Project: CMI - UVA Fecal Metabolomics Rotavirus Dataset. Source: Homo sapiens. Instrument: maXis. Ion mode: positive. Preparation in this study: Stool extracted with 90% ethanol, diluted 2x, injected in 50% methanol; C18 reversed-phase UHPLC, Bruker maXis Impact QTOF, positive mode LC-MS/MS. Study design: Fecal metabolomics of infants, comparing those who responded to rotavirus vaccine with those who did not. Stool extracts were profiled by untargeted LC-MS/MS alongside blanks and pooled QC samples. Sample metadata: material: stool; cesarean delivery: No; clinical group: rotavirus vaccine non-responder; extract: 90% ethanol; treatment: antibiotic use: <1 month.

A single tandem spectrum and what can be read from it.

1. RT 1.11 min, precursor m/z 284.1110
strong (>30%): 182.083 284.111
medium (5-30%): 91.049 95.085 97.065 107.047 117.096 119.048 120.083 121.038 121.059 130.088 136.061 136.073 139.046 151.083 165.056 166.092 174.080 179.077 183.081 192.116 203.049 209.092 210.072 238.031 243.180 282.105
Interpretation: Tentative composition C11H19NNaO6+. Another ion of the same compound would help confirm this.
